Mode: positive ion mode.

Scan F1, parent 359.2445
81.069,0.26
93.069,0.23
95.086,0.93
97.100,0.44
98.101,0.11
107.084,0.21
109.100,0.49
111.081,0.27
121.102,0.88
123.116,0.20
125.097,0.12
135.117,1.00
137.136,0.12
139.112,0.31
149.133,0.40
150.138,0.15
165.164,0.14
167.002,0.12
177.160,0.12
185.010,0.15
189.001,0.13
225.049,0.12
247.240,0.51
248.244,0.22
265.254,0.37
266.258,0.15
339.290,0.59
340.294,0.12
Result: By mass alone: 149.133 C11H17+, 135.117 C10H15+, 123.116 C9H15+, 111.081 C7H11O+, 97.100 C7H13+, 95.086 C7H11+, 81.069 C6H9+. No confident formula. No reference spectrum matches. RT 8.2 min.

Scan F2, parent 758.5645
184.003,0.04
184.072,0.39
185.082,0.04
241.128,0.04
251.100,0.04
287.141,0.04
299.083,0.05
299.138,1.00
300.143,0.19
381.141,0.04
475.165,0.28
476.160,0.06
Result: Likely formula C42H80NO8P ([M+H]+, ion C42H81NO8P+). RT 5.8 min.
Annotated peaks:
299.138: C15H24O4P+

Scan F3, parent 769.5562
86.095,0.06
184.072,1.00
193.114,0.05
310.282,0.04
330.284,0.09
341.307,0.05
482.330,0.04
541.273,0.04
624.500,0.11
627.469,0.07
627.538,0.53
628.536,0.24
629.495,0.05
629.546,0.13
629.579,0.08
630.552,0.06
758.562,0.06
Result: Tentative composition C43H79NO8P+. What was isolated is the M+1 isotope of that ion. RT 8.1 min.

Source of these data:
Organism or sample type: Mus musculus
MS platform: maXis
Study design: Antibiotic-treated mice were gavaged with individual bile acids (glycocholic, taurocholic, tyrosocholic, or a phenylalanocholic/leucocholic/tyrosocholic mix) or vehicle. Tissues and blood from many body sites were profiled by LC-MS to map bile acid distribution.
Treatment: gavage of Taurocholic acid
Health: healthy
Material: gall bladder
Method: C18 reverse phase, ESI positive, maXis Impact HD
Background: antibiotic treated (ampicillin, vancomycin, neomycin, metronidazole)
Extract: methanol-water (7:3)
Project: Antibiotic Mice All Tissue
Tags: Antibiotics, Bile Acids, Mice tissue
Repository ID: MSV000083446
